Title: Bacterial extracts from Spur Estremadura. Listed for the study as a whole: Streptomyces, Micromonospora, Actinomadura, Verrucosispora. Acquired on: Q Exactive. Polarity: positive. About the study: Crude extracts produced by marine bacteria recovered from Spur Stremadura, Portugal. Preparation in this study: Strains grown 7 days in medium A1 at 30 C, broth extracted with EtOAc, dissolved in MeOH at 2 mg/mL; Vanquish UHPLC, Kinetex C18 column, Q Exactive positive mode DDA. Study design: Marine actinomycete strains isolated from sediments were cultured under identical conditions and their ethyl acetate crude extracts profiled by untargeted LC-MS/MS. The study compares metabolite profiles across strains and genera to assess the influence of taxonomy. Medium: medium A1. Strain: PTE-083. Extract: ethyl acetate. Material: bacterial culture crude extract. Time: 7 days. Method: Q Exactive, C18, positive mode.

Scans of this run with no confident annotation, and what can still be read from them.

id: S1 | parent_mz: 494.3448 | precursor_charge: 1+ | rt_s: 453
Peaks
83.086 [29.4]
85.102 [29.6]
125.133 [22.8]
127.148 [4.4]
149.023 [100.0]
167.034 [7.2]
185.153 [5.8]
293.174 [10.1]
Ion formula probably C28H48NO6+. Another ion of the same compound would help confirm this. Estimated probability 0.71.
Annotated peaks: m/z 83.086 C6H11+; m/z 85.102 C6H13+; m/z 125.133 C9H17+; m/z 127.148 C9H19+; m/z 149.023 C8H5O3+; m/z 167.034 C8H7O4+; m/z 185.153 C11H21O2+; m/z 293.174 C17H25O4+

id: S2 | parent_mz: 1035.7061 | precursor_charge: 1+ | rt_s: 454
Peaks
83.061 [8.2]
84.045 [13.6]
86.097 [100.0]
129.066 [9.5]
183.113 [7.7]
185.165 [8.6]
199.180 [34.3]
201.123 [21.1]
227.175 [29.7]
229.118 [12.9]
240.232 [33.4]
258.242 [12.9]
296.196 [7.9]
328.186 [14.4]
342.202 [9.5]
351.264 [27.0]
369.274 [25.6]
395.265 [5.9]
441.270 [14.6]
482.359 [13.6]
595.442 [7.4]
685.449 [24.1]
[M+H]+ of C53H94N8O12; a weak lead is Halobacillin, CCCCCCCCCCCCC1CC(=O)NC(CCC(N)=O)C(=O)NC(CC(C)C)C(=O)NC(CC(C)C)C(=O)NC(C(C)C)C(=O)NC(CC(=O)O)C(=O)NC(CC(C)C)C(=O)NC(C(C)CC)C(=O)O1 or something close to it. Likely class: Peptidomimetics. Estimated probability 0.52.
Annotated peaks: m/z 83.061 C4H7N2+; m/z 84.045 C4H6NO+; m/z 86.097 C5H12N+; m/z 129.066 C5H9N2O2+; m/z 183.113 C9H15N2O2+; m/z 185.165 C10H21N2O+; m/z 199.180 C11H23N2O+; m/z 201.123 C9H17N2O3+; m/z 227.175 C12H23N2O2+; m/z 229.118 C10H17N2O4+; m/z 240.232 C15H30NO+; m/z 258.242 C15H32NO2+; m/z 296.196 C15H26N3O3+; m/z 328.186 C15H26N3O5+; m/z 342.202 C16H28N3O5+; m/z 351.264 C20H35N2O3+; m/z 369.274 C20H37N2O4+

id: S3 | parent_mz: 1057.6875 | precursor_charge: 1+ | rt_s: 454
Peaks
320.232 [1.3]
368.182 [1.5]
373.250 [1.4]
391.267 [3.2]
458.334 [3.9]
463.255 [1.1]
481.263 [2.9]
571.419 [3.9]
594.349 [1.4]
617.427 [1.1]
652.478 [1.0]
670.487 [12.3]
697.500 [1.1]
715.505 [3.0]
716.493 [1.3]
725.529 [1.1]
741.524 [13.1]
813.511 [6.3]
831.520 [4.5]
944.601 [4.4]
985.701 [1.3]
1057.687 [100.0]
[M+Na]+ of C53H94N8O12; a weak lead is Halobacillin, CCCCCCCCCCCCC1CC(=O)NC(CCC(N)=O)C(=O)NC(CC(C)C)C(=O)NC(CC(C)C)C(=O)NC(C(C)C)C(=O)NC(CC(=O)O)C(=O)NC(CC(C)C)C(=O)NC(C(C)CC)C(=O)O1 or something close to it. Likely class: Peptidomimetics. Estimated probability 0.52.
Annotated peaks: m/z 320.232 C16H31N3NaO2+; m/z 985.701 C51H94N8NaO9+ loss of C2O3; m/z 1057.687 precursor

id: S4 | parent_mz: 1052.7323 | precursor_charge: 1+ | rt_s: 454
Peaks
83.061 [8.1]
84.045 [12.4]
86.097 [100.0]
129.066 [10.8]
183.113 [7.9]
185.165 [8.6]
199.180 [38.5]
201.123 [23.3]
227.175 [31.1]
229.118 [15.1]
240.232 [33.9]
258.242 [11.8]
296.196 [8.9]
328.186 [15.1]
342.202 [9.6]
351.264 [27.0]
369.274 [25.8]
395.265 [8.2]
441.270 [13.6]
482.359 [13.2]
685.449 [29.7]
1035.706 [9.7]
[M+NH4]+ of C53H94N8O12; a weak lead is Halobacillin, CCCCCCCCCCCCC1CC(=O)NC(CCC(N)=O)C(=O)NC(CC(C)C)C(=O)NC(CC(C)C)C(=O)NC(C(C)C)C(=O)NC(CC(=O)O)C(=O)NC(CC(C)C)C(=O)NC(C(C)CC)C(=O)O1 or something close to it. Likely class: Peptidomimetics. Estimated probability 0.52.
Annotated peaks: m/z 83.061 C4H7N2+; m/z 84.045 C4H6NO+; m/z 86.097 C5H12N+; m/z 129.066 C5H9N2O2+; m/z 183.113 C9H15N2O2+; m/z 185.165 C10H21N2O+; m/z 199.180 C11H23N2O+; m/z 201.123 C9H17N2O3+; m/z 227.175 C12H23N2O2+; m/z 229.118 C10H17N2O4+; m/z 240.232 C15H30NO+; m/z 258.242 C15H32NO2+; m/z 296.196 C15H26N3O3+; m/z 328.186 C15H26N3O5+; m/z 342.202 C16H28N3O5+; m/z 351.264 C20H35N2O3+; m/z 1035.706 C53H95N8O12+ loss of NH3

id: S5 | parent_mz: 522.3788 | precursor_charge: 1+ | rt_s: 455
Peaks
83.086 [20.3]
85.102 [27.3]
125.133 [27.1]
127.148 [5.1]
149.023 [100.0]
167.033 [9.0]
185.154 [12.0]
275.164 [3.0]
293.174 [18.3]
Likely formula C30H48O6 ([M+NH4]+, ion C30H52NO6+). Estimated probability 0.80.
Annotated peaks: m/z 83.086 C6H11+; m/z 85.102 C6H13+; m/z 125.133 C9H17+; m/z 127.148 C9H19+; m/z 149.023 C8H5O3+; m/z 185.154 C11H21O2+; m/z 293.174 C17H25O4+

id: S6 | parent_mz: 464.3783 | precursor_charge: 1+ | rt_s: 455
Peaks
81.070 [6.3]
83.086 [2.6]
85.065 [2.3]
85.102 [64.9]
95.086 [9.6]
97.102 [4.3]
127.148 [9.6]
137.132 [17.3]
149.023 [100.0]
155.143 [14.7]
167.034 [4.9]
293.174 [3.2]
Small ions: 137.132 C10H17+, 127.148 C9H19+, 95.086 C7H11+, 85.102 C6H13+, 81.070 C6H9+. No formula scored well. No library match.

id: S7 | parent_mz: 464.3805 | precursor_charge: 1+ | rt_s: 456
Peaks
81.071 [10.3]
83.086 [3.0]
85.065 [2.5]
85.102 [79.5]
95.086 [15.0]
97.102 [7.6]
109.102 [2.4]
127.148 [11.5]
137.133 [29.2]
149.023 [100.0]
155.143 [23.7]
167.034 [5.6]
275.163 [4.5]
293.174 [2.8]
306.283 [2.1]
Small ions: 137.133 C10H17+, 127.148 C9H19+, 97.102 C7H13+, 95.086 C7H11+, 85.102 C6H13+, 81.071 C6H9+. No formula scored well. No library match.

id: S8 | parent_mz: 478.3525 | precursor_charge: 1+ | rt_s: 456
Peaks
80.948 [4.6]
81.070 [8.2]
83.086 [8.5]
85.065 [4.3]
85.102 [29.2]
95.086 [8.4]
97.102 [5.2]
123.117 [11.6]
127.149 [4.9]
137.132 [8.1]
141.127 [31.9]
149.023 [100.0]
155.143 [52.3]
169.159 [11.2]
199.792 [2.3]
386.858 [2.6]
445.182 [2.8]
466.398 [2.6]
Ion formula probably C28H48NO5+. Estimated probability 0.81.
Annotated peaks: m/z 81.070 C6H9+; m/z 83.086 C6H11+; m/z 85.065 C5H9O+; m/z 85.102 C6H13+; m/z 95.086 C7H11+; m/z 97.102 C7H13+; m/z 123.117 C9H15+; m/z 127.149 C9H19+; m/z 137.132 C10H17+; m/z 141.127 C9H17O+; m/z 149.023 C8H5O3+; m/z 155.143 C10H19O+; m/z 169.159 C11H21O+

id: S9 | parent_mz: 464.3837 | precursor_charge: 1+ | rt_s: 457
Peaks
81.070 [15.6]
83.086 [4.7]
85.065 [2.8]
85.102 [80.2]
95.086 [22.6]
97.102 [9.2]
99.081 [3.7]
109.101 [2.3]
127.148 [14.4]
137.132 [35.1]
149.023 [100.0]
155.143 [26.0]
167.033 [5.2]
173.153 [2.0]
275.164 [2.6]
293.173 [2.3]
Small ions: 137.132 C10H17+, 127.148 C9H19+, 97.102 C7H13+, 95.086 C7H11+, 85.102 C6H13+, 81.070 C6H9+. No formula scored well. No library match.

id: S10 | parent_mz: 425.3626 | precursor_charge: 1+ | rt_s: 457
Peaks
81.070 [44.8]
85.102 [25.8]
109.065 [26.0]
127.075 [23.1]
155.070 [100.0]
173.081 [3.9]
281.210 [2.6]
Likely DINCH, CC(C)CCCCCCOC(=O)C1CCCCC1C(=O)OCCCCCCC(C)C (C26H48O4, [M+H]+). Likely class: Fatty Acyls. Estimated probability 0.82.
Annotated peaks: m/z 81.070 C6H9+; m/z 85.102 C6H13+ (*CCCC(C)C); m/z 109.065 C7H9O+; m/z 127.075 C7H11O2+; m/z 155.070 C8H11O3+
Chance of each structure for C26H48O4 [M+H]+: DINCH, CC(C)CCCCCCOC(=O)C1CCCCC1C(=O)OCCCCCCC(C)C (0.82); dinonyl cyclohexane-1,2-dicarboxylate, CCCCCCCCCOC(=O)C1CCCCC1C(=O)OCCCCCCCCC (0.04); other (0.14)

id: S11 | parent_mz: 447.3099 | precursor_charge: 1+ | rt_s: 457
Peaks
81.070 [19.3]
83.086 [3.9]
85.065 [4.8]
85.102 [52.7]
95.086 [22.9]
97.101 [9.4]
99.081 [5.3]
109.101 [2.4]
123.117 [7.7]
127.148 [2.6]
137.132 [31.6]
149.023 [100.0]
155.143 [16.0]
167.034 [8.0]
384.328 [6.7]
Likely formula C27H42O5 ([M+H]+, ion C27H43O5+). Estimated probability 0.73.
Annotated peaks: m/z 81.070 C6H9+; m/z 85.065 C5H9O+; m/z 85.102 C6H13+; m/z 95.086 C7H11+; m/z 97.101 C7H13+; m/z 99.081 C6H11O+; m/z 123.117 C9H15+; m/z 137.132 C10H17+; m/z 149.023 C8H5O3+; m/z 155.143 C10H19O+; m/z 167.034 C8H7O4+

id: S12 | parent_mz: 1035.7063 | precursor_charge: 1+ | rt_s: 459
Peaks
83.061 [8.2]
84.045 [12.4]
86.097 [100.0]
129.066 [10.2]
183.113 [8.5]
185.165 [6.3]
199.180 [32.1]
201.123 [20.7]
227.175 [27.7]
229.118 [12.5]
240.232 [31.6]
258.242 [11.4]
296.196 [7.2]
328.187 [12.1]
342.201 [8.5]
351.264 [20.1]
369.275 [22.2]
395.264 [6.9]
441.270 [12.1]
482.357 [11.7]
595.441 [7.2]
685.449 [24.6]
[M+H]+ of C53H94N8O12; a weak lead is Halobacillin, CCCCCCCCCCCCC1CC(=O)NC(CCC(N)=O)C(=O)NC(CC(C)C)C(=O)NC(CC(C)C)C(=O)NC(C(C)C)C(=O)NC(CC(=O)O)C(=O)NC(CC(C)C)C(=O)NC(C(C)CC)C(=O)O1 or something close to it. Likely class: Peptidomimetics. Estimated probability 0.52.
Annotated peaks: m/z 83.061 C4H7N2+; m/z 84.045 C4H6NO+; m/z 86.097 C5H12N+; m/z 129.066 C5H9N2O2+; m/z 183.113 C9H15N2O2+; m/z 185.165 C10H21N2O+; m/z 199.180 C11H23N2O+; m/z 201.123 C9H17N2O3+; m/z 227.175 C12H23N2O2+; m/z 229.118 C10H17N2O4+; m/z 240.232 C15H30NO+; m/z 258.242 C15H32NO2+; m/z 296.196 C15H26N3O3+; m/z 351.264 C20H35N2O3+; m/z 369.275 C20H37N2O4+

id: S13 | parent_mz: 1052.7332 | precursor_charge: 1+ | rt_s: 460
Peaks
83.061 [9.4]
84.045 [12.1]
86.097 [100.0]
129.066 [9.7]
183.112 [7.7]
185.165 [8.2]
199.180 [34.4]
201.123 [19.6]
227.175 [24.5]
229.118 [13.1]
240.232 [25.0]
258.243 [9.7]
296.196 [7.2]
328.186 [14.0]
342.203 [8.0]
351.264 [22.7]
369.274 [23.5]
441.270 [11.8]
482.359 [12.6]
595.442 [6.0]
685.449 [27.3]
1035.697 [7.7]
[M+NH4]+ of C53H94N8O12; a weak lead is Halobacillin, CCCCCCCCCCCCC1CC(=O)NC(CCC(N)=O)C(=O)NC(CC(C)C)C(=O)NC(CC(C)C)C(=O)NC(C(C)C)C(=O)NC(CC(=O)O)C(=O)NC(CC(C)C)C(=O)NC(C(C)CC)C(=O)O1 or something close to it. Likely class: Peptidomimetics. Estimated probability 0.52.
Annotated peaks: m/z 83.061 C4H7N2+; m/z 84.045 C4H6NO+; m/z 86.097 C5H12N+; m/z 129.066 C5H9N2O2+; m/z 183.112 C9H15N2O2+; m/z 185.165 C10H21N2O+; m/z 199.180 C11H23N2O+; m/z 201.123 C9H17N2O3+; m/z 227.175 C12H23N2O2+; m/z 229.118 C10H17N2O4+; m/z 240.232 C15H30NO+; m/z 258.243 C15H32NO2+; m/z 296.196 C15H26N3O3+; m/z 328.186 C15H26N3O5+; m/z 351.264 C20H35N2O3+

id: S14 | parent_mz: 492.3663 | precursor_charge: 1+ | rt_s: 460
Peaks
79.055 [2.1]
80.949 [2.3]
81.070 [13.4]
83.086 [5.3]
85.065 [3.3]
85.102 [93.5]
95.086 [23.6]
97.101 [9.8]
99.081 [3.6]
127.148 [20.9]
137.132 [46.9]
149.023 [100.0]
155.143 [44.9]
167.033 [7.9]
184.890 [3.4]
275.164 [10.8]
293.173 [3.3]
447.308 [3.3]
Small ions: 137.132 C10H17+, 127.148 C9H19+, 97.101 C7H13+, 95.086 C7H11+, 85.102 C6H13+, 83.086 C6H11+, 81.070 C6H9+. No formula scored well. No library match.

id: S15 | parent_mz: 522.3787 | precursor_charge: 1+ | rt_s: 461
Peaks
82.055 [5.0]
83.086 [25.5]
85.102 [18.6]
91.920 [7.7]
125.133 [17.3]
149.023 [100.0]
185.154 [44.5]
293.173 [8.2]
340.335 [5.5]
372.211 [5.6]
Likely formula C30H48O6 ([M+NH4]+, ion C30H52NO6+). Estimated probability 0.79.
Annotated peaks: m/z 83.086 C6H11+; m/z 85.102 C6H13+; m/z 125.133 C9H17+; m/z 149.023 C8H5O3+; m/z 185.154 C11H21O2+

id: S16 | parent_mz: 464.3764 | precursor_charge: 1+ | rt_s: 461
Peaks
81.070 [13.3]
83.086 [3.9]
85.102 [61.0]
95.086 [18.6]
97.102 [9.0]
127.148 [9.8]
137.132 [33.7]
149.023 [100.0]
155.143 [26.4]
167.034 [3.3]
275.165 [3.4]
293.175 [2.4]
Small ions: 137.132 C10H17+, 127.148 C9H19+, 97.102 C7H13+, 95.086 C7H11+, 85.102 C6H13+, 81.070 C6H9+. Candidate ion formulas, none certain: C25H54NO4S+ (94% of fragment height). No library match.

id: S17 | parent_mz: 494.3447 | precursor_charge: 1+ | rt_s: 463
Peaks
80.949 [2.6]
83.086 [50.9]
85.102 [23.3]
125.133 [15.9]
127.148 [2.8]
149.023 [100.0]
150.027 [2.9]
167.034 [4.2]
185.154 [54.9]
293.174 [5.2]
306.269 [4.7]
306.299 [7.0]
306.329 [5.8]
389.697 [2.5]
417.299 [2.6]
Small ions: 125.133 C9H17+, 85.102 C6H13+, 83.086 C6H11+. Candidate ion formulas, none certain: C26H49NNaO6+ (82% of fragment height). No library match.

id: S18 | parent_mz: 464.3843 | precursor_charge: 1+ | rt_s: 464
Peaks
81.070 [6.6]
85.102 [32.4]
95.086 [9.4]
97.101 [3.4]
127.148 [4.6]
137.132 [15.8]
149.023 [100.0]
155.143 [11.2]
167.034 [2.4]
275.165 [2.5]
Small ions: 137.132 C10H17+, 95.086 C7H11+, 85.102 C6H13+, 81.070 C6H9+. No formula scored well. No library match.

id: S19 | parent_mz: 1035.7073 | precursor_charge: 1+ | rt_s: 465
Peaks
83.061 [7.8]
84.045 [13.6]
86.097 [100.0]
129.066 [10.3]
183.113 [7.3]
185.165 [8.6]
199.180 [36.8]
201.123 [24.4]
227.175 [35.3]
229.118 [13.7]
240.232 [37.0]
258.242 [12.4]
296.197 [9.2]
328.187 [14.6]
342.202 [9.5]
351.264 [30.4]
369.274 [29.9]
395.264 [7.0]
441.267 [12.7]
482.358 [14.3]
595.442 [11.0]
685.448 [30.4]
[M+H]+ of C53H94N8O12; a weak lead is Halobacillin, CCCCCCCCCCCCC1CC(=O)NC(CCC(N)=O)C(=O)NC(CC(C)C)C(=O)NC(CC(C)C)C(=O)NC(C(C)C)C(=O)NC(CC(=O)O)C(=O)NC(CC(C)C)C(=O)NC(C(C)CC)C(=O)O1 or something close to it. Estimated probability 0.52.
Annotated peaks: m/z 83.061 C4H7N2+; m/z 84.045 C4H6NO+; m/z 86.097 C5H12N+; m/z 129.066 C5H9N2O2+; m/z 183.113 C9H15N2O2+; m/z 185.165 C10H21N2O+; m/z 199.180 C11H23N2O+; m/z 201.123 C9H17N2O3+; m/z 227.175 C12H23N2O2+; m/z 240.232 C15H30NO+; m/z 258.242 C15H32NO2+; m/z 296.197 C15H26N3O3+; m/z 342.202 C16H28N3O5+; m/z 351.264 C20H35N2O3+; m/z 482.358 C26H48N3O5+

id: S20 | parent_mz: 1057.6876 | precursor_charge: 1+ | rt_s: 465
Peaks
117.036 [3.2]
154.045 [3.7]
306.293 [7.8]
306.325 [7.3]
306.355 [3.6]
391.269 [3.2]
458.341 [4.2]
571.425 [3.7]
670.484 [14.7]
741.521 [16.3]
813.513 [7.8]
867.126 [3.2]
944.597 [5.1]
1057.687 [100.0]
[M+Na]+ of C53H94N8O12; a weak lead is Halobacillin, CCCCCCCCCCCCC1CC(=O)NC(CCC(N)=O)C(=O)NC(CC(C)C)C(=O)NC(CC(C)C)C(=O)NC(C(C)C)C(=O)NC(CC(=O)O)C(=O)NC(CC(C)C)C(=O)NC(C(C)CC)C(=O)O1 or something close to it. Likely class: Peptidomimetics. This scan alone may not settle the call. Estimated probability 0.51.

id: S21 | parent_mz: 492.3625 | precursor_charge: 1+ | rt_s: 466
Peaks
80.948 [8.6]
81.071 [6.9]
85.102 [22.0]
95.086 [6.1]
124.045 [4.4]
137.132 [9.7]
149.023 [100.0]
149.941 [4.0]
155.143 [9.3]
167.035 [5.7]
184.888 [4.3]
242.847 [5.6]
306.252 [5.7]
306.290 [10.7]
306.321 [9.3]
Small ions: 137.132 C10H17+, 95.086 C7H11+, 85.102 C6H13+, 81.071 C6H9+. No formula scored well. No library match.

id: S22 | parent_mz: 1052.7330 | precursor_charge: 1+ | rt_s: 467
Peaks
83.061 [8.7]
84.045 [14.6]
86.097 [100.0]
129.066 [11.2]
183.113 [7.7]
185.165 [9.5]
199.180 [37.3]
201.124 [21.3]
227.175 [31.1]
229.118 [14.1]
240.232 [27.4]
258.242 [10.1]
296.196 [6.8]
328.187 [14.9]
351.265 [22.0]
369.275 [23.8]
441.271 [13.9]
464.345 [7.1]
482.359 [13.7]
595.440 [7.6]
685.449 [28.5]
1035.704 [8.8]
[M+NH4]+ of C53H94N8O12; a weak lead is Halobacillin, CCCCCCCCCCCCC1CC(=O)NC(CCC(N)=O)C(=O)NC(CC(C)C)C(=O)NC(CC(C)C)C(=O)NC(C(C)C)C(=O)NC(CC(=O)O)C(=O)NC(CC(C)C)C(=O)NC(C(C)CC)C(=O)O1 or something close to it. Likely class: Peptidomimetics. Estimated probability 0.52.
Annotated peaks: m/z 83.061 C4H7N2+; m/z 84.045 C4H6NO+; m/z 86.097 C5H12N+; m/z 129.066 C5H9N2O2+; m/z 183.113 C9H15N2O2+; m/z 185.165 C10H21N2O+; m/z 199.180 C11H23N2O+; m/z 201.124 C9H17N2O3+; m/z 227.175 C12H23N2O2+; m/z 229.118 C10H17N2O4+; m/z 240.232 C15H30NO+; m/z 258.242 C15H32NO2+; m/z 296.196 C15H26N3O3+; m/z 351.265 C20H35N2O3+; m/z 1035.704 C53H95N8O12+ loss of NH3
